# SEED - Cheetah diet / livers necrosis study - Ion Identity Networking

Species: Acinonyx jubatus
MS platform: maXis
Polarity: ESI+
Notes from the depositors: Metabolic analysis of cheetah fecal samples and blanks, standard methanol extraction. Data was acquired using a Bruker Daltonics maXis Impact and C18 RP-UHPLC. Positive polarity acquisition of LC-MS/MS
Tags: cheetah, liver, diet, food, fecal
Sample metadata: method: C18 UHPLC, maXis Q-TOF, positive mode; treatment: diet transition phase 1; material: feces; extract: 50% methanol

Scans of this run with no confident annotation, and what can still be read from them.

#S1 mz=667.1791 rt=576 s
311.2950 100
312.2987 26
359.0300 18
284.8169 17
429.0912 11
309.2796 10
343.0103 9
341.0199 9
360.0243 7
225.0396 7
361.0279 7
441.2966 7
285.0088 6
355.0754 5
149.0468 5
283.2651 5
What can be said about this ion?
Reads as siloxane background ion.

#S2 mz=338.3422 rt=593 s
102.0911 100 C5H12NO+
83.0868 84
97.1003 55 C7H13+
184.8884 54
153.1221 46
125.0963 40 C8H13O+
109.1023 38
93.0692 35 C7H9+
142.1228 33 C8H16NO+
111.0806 32 C7H11O+
71.0847 31 C5H11+
Identity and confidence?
Ion C22H44NO+, likely [M+H]+ of C22H43NO; structure open.

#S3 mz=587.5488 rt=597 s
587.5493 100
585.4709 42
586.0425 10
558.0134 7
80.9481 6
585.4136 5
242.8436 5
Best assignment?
Composition C36H72N2NaO2+; not identified further. This ion alone may not settle the call.

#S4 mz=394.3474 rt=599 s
394.3474 100 precursor
134.0965 13 C9H12N+
322.2576 5
379.3093 3
Best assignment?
[M+H]+ of C28H43N; probably DODPA, CC(C)(C)CC(C)(C)c1ccc(Nc2ccc(C(C)(C)CC(C)(C)C)cc2)cc1 or a near isomer. A better scan would help confirm this.
Structure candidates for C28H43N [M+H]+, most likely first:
DODPA, CC(C)(C)CC(C)(C)c1ccc(Nc2ccc(C(C)(C)CC(C)(C)C)cc2)cc1, p=0.43
CCCCCC(C)(C)c1ccc(Nc2ccc(C(C)(C)CCCCC)cc2)cc1, p=0.12
CCC(C)(C)C(C)(C)c1ccc(Nc2ccc(C(C)(C)C(C)(C)CC)cc2)cc1, p=0.04
CCCC(C)C(C)(C)c1ccc(Nc2ccc(C(C)(C)C(C)CCC)cc2)cc1, p=0.03
not listed, p=0.38

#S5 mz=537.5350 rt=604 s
282.2798 100 C18H36NO+
281.2941 18 C18H37N2+
299.3049 15 C18H39N2O+
283.2794 12
318.7907 9
365.1652 8
300.3124 7
408.7869 6
336.8029 6
363.7985 6
184.8885 5
426.7983 4
489.8035 4
309.1008 4
253.0384 4
199.0625 4
381.8003 4
366.1666 4
537.5424 3
355.0682 3
225.0407 3
What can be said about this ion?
Tentatively N-[2-(hexadecanoylamino)ethyl]hexadecanamide, CCCCCCCCCCCCCCCC(=O)NCCNC(=O)CCCCCCCCCCCCCCC or a related isomer (C34H68N2O2, [M+H]+).
Structure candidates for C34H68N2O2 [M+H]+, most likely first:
N-[2-(hexadecanoylamino)ethyl]hexadecanamide, CCCCCCCCCCCCCCCC(=O)NCCNC(=O)CCCCCCCCCCCCCCC, p=0.64
not listed, p=0.36

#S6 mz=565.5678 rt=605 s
282.2797 100 C18H36NO+
310.3111 96 C20H40NO+
299.3059 22 C18H39N2O+
327.3367 21 C20H43N2O+
311.3146 21
283.2829 20
309.3270 17 C20H41N2+
281.2958 17 C18H37N2+
565.5682 7 precursor
328.3402 6
300.3082 5
312.3177 3
What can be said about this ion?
[M+H]+ of C36H72N2O2; probably N-[2-(hexadecanoylamino)ethyl]octadecanamide, CCCCCCCCCCCCCCCCCC(=O)NCCNC(=O)CCCCCCCCCCCCCCC or a near isomer. Class: Fatty Acyls.
Structure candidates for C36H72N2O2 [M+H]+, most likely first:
N-[2-(hexadecanoylamino)ethyl]octadecanamide, CCCCCCCCCCCCCCCCCC(=O)NCCNC(=O)CCCCCCCCCCCCCCC, p=0.73
not listed, p=0.27

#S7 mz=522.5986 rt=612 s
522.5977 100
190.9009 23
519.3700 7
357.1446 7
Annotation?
Tentative composition C36H76N+. A better scan would help confirm this.

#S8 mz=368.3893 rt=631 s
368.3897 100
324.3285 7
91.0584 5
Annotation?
Composition C24H50NO+; not identified further. A better scan would help confirm this.

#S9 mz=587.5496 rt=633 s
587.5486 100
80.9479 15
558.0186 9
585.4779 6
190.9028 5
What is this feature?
Composition C36H72N2NaO2+; not identified further. This ion alone may not settle the call.

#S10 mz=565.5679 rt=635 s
310.3117 100 C20H40NO+
282.2790 81 C18H36NO+
299.3044 29
311.3141 25
309.3266 21 C20H41N2+
281.2938 17
327.3376 16 C20H43N2O+
283.2813 14
328.3366 10
565.5670 9 precursor
563.3896 6
300.3090 6
562.3975 5
547.5450 4
284.2880 3
Annotation?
[M+H]+ of C36H72N2O2; probably N-[2-(hexadecanoylamino)ethyl]octadecanamide, CCCCCCCCCCCCCCCCCC(=O)NCCNC(=O)CCCCCCCCCCCCCCC or a near isomer. Class: Fatty Acyls.
Structure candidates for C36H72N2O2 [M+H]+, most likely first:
N-[2-(hexadecanoylamino)ethyl]octadecanamide, CCCCCCCCCCCCCCCCCC(=O)NCCNC(=O)CCCCCCCCCCCCCCC, p=0.73
not listed, p=0.27

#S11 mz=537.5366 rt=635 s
282.2796 100 C18H36NO+
283.2796 21
299.3044 20
381.8008 15
363.7923 12
426.7998 11
408.7882 11
281.2946 9 C18H37N2+
318.7946 8
307.1063 6
300.3098 6
453.7823 5
336.7975 5
285.0115 5
371.1644 4
284.2944 4 C18H38NO+
379.7921 4
201.8671 4
471.7849 4
85.0659 4
319.7934 4
What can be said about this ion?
Tentatively N-[2-(hexadecanoylamino)ethyl]hexadecanamide, CCCCCCCCCCCCCCCC(=O)NCCNC(=O)CCCCCCCCCCCCCCC or a related isomer (C34H68N2O2, [M+H]+).
Structure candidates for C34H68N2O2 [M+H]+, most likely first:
N-[2-(hexadecanoylamino)ethyl]hexadecanamide, CCCCCCCCCCCCCCCC(=O)NCCNC(=O)CCCCCCCCCCCCCCC, p=0.64
not listed, p=0.36

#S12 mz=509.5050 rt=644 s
282.2797 100 C18H36NO+
254.2478 85 C16H32NO+
283.2832 21
271.2757 18 C16H35N2O+
255.2511 17
310.3105 17 C20H40NO+
281.2942 16 C18H37N2+
226.2164 16 C14H28NO+
253.2641 15 C16H33N2+
299.3050 13 C18H39N2O+
327.3380 6 C20H43N2O+
311.3148 5
309.3277 5 C20H41N2+
227.2193 4
509.5052 4 precursor
507.3301 3
300.3108 3
284.2855 3
243.2448 2
Best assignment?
Tentatively N-[2-(tetradecanoylamino)ethyl]hexadecanamide, CCCCCCCCCCCCCCCC(=O)NCCNC(=O)CCCCCCCCCCCCC or a related isomer (C32H64N2O2, [M+H]+).
Structure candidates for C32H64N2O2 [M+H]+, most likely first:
N-[2-(tetradecanoylamino)ethyl]hexadecanamide, CCCCCCCCCCCCCCCC(=O)NCCNC(=O)CCCCCCCCCCCCC, p=0.50
not listed, p=0.50

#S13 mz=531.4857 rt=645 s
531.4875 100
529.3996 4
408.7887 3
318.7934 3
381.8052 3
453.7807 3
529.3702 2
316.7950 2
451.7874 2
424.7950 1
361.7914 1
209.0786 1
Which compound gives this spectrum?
Composition C32H64N2NaO2+; not identified further. This ion alone may not settle the call.

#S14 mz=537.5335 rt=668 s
282.2792 100 C18H36NO+
283.2831 24
318.7925 20
363.7851 17
408.7879 16
299.3064 13 C18H39N2O+
381.8011 12
281.2939 11
453.7918 8
371.1651 7
471.7974 7
535.3334 6
336.8055 5
426.7915 5
284.2838 5
184.8908 5
What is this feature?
Tentatively N-[2-(hexadecanoylamino)ethyl]hexadecanamide, CCCCCCCCCCCCCCCC(=O)NCCNC(=O)CCCCCCCCCCCCCCC or a related isomer (C34H68N2O2, [M+H]+). Class: Fatty Acyls.
Structure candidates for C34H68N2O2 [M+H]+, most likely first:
N-[2-(hexadecanoylamino)ethyl]hexadecanamide, CCCCCCCCCCCCCCCC(=O)NCCNC(=O)CCCCCCCCCCCCCCC, p=0.65
not listed, p=0.35

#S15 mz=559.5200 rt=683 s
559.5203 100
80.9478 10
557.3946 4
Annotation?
Reads as inorganic or metal-containing ion. A better scan would help confirm this.

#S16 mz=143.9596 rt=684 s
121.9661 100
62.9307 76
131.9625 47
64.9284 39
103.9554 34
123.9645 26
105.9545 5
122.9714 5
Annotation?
Reads as inorganic or metal-containing ion.

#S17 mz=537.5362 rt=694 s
282.2797 100 C18H36NO+
283.2829 23
299.3058 22 C18H39N2O+
281.2955 18 C18H37N2+
300.3088 4
537.5357 3 precursor
284.2852 2
What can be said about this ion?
Tentatively N-[2-(hexadecanoylamino)ethyl]hexadecanamide, CCCCCCCCCCCCCCCC(=O)NCCNC(=O)CCCCCCCCCCCCCCC or a related isomer (C34H68N2O2, [M+H]+). Class: Fatty Acyls.
Structure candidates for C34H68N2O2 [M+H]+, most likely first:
N-[2-(hexadecanoylamino)ethyl]hexadecanamide, CCCCCCCCCCCCCCCC(=O)NCCNC(=O)CCCCCCCCCCCCCCC, p=0.68
not listed, p=0.32

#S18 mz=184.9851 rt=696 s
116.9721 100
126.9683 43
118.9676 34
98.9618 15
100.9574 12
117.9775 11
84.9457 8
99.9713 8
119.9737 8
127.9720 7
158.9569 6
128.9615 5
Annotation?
Reads as inorganic or metal-containing ion.

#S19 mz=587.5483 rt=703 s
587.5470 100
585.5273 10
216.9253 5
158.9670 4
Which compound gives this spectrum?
Reads as inorganic or metal-containing ion. A better scan would help confirm this.
